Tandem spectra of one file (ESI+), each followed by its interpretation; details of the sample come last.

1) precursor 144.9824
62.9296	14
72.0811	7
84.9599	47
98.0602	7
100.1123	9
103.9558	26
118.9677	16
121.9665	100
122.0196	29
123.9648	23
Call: Likely inorganic or metal-containing ion. This scan alone may not settle the call. Retention time: 4 s.

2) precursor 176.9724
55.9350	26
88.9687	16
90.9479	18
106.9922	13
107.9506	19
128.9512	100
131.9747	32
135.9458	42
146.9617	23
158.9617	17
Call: Likely inorganic or metal-containing ion. Retention time: 4 s.

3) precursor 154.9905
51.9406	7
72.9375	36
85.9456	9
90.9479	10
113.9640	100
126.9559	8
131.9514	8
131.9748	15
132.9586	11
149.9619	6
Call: Likely inorganic or metal-containing ion. Retention time: 6 s.

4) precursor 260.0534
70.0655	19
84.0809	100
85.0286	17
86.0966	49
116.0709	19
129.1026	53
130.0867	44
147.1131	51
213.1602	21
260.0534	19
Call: Ion formula probably C8H15KNO6+. This ion alone may not settle the call. Retention time: 17 s.
Peak assignments: 260.0534 C8H15KNO6+ precursor; 130.0867 C6H12NO2+; 116.0709 C5H10NO2+; 86.0966 C5H12N+; 85.0286 C4H5O2+; 84.0809 C5H10N+; 70.0655 C4H8N+

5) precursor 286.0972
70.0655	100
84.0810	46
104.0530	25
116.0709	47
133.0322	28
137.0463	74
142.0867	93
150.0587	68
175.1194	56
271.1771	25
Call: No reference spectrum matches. Formula candidates: C10H16N5O3S+ (87% of fragment height). By mass alone: 142.0867 C7H12NO2+, 137.0463 C5H5N4O+, 116.0709 C5H10NO2+, 84.0810 C5H10N+, 70.0655 C4H8N+. Commonly read as 84.0810 (lysine or pipecolate immonium), 70.0655 (proline immonium), though other structures fit. Retention time: 21 s.

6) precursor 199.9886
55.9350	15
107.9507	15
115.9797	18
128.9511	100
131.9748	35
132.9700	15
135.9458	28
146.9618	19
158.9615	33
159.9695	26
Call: Likely inorganic or metal-containing ion. Retention time: 4 s.

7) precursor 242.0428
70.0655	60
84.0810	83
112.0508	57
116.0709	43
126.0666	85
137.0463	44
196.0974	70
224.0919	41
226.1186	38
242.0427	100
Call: Ion formula probably C8H13KNO5+. This ion alone may not settle the call. Retention time: 19 s.

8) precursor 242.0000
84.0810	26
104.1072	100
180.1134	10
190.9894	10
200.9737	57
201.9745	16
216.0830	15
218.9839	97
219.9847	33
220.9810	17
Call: Likely inorganic or metal-containing ion. This scan alone may not settle the call. Retention time: 14 s.

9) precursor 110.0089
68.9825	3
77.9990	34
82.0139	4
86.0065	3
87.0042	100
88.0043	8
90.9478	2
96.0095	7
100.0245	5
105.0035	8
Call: Likely magnesium adduct ion: MgC3H4NO2+. Retention time: 7 s.

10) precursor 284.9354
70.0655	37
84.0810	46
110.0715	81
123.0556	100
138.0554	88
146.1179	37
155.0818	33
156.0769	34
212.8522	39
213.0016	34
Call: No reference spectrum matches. Formula: undetermined. By mass alone: 84.0810 C5H10N+, 70.0655 C4H8N+. Commonly read as 84.0810 (lysine or pipecolate immonium), 70.0655 (proline immonium), though other structures fit. Retention time: 15 s.

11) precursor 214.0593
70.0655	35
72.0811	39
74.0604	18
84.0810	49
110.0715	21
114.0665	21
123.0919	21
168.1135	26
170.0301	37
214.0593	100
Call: Ion formula probably C6H13KN3O3+. This scan alone may not settle the call. Retention time: 16 s.

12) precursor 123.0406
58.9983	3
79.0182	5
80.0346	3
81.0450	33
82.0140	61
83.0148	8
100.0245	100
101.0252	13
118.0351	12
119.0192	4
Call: Likely magnesium adduct ion: MgC4H7N2O+. Retention time: 14 s.

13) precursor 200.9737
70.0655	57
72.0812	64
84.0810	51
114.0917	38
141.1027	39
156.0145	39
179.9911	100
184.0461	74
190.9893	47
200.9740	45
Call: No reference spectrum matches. Formula: undetermined. Retention time: 14 s.

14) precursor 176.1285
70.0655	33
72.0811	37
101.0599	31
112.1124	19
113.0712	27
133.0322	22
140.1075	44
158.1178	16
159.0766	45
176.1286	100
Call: Ion C8H18NO3+, likely [M+H]+ of C8H17NO3; structure open. Retention time: 20 s.
Peak assignments: 176.1286 C8H18NO3+ precursor; 158.1178 C8H16NO2+ (loss of H2O); 140.1075 C8H14NO+ (loss of 2 H2O); 112.1124 C7H14N+ (loss of CH2O2 + H2O); 101.0599 C5H9O2+ (loss of C3H9NO); 72.0811 C4H10N+; 70.0655 C4H8N+
Possible structures for C8H17NO3 [M+H]+ (probability): 5-(2-hydroxypropylamino)pentanoic acid, CC(O)CNCCCCC(=O)O, p=0.33; 5-(1-hydroxypropan-2-ylamino)pentanoic acid, CC(CO)NCCCCC(=O)O, p=0.06; not listed, p=0.61

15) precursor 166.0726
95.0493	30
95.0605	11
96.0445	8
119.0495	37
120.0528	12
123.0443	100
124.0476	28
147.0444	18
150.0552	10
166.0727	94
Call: Ion formula probably C6H8N5O+. Retention time: 20 s.

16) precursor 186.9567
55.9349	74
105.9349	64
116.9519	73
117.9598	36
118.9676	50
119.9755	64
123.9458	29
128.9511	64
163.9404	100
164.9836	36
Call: Likely inorganic or metal-containing ion. Retention time: 12 s.

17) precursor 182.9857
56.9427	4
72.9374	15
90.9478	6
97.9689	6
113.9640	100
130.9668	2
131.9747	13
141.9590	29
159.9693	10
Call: Likely inorganic or metal-containing ion. Retention time: 3 s.

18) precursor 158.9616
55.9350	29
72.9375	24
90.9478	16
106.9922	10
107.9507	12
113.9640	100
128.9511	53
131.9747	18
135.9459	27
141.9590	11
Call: Likely inorganic or metal-containing ion. Retention time: 3 s.

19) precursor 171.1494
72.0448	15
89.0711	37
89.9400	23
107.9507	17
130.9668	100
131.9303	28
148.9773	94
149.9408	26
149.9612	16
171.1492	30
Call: Ion formula probably C9H19N2O+. Much of the strong signal is not assigned to this ion. Retention time: 12 s.

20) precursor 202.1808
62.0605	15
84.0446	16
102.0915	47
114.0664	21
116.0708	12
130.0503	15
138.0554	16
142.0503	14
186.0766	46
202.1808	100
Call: Tentatively 4-Hydroxy-1-(2-hydroxyethyl)-2,2,6,6-tetramethylpiperidine, CC1(C)CC(O)CC(C)(C)N1CCO or a related isomer (C11H23NO2, [M+H]+). Retention time: 18 s.

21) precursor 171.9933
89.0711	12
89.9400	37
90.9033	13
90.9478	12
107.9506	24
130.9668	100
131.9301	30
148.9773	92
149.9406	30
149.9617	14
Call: Likely inorganic or metal-containing ion. Retention time: 7 s.

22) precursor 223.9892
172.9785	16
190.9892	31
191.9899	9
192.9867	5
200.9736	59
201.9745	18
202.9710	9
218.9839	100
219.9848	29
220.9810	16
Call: Likely metal adduct ion. Retention time: 13 s.

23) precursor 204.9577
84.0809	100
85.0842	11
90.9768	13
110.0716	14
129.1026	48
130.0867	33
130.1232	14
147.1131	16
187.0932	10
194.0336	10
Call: Likely inorganic or metal-containing ion. This scan alone may not settle the call. Retention time: 13 s.

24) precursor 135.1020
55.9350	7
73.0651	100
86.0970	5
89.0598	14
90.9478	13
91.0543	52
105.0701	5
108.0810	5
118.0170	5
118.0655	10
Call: Tentatively 2-(2-Ethoxyethoxy)ethanol, CCOCCOCCO (C6H14O3, [M+H]+). Retention time: 11 s.
Peak assignments: 89.0598 C4H9O2+ (loss of C2H6O); 73.0651 C4H9O+ (loss of C2H6O2)
Possible structures for C6H14O3 [M+H]+ (probability): 2-(2-Ethoxyethoxy)ethanol, CCOCCOCCO, p=0.59; not listed, p=0.41

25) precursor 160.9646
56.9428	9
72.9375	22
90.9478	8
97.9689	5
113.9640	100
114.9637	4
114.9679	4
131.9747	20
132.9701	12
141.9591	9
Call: Likely inorganic or metal-containing ion. Retention time: 5 s.

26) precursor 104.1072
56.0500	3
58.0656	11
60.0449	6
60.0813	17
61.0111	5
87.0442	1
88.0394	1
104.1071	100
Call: [M]+ of C5H14NO, probably Choline, C[N+](C)(C)CCO. Retention time: 17 s.
Peak assignments: 104.1071 C5H14NO+ precursor; 60.0813 C3H10N+ protonated trimethylamine; 60.0449 C2H6NO+ (loss of C3H8); 58.0656 C3H8N+ dimethyliminium; 56.0500 C3H6N+ (loss of C2H8O)
Possible structures for C5H14NO [M]+ (probability): Choline, C[N+](C)(C)CCO, p=0.85; not listed, p=0.15

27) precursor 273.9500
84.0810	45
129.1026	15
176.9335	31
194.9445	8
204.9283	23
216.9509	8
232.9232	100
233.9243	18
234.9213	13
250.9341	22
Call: Likely inorganic or metal-containing ion. Retention time: 13 s.

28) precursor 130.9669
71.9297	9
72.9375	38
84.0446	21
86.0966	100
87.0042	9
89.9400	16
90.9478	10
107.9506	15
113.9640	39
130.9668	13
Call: Likely iron adduct ion: FeC2H5NO2+. Retention time: 7 s.

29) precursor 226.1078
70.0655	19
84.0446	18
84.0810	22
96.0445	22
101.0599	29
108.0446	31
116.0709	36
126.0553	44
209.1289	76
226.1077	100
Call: Ion C11H16NO4+, likely [M+H]+ of C11H15NO4; structure open. Retention time: 21 s.
Peak assignments: 226.1077 C11H16NO4+ precursor; 126.0553 C6H8NO2+; 116.0709 C5H10NO2+; 108.0446 C6H6NO+; 101.0599 C5H9O2+; 96.0445 C5H6NO+; 84.0810 C5H10N+; 84.0446 C4H6NO+; 70.0655 C4H8N+

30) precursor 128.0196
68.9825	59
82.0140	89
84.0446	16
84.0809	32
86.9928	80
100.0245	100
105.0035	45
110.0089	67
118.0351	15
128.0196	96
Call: Likely magnesium adduct ion: MgC3H6NO3+. Retention time: 14 s.

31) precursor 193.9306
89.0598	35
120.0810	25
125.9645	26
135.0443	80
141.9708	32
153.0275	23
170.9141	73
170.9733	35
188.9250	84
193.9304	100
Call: Likely inorganic or metal-containing ion. Retention time: 10 s.

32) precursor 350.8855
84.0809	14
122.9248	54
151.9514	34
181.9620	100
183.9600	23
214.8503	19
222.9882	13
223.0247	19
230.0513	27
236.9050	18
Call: Likely inorganic or metal-containing ion. Retention time: 15 s.

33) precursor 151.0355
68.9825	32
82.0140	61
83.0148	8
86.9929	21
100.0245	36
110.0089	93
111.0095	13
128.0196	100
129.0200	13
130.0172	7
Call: Likely magnesium adduct ion: MgC5H7N2O2+. Retention time: 14 s.

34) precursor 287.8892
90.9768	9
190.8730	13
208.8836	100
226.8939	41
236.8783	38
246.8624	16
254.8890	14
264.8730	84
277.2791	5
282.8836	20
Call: Likely inorganic or metal-containing ion. Retention time: 4 s.

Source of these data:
Organism or sample type: Homo sapiens
Instrument: Q Exactive
Sample: method: Q Exactive, C18 reverse phase, positive mode; treatment: omnivore diet; material: feces; extract: methanol-water (1:1); material form: aqueous
Project: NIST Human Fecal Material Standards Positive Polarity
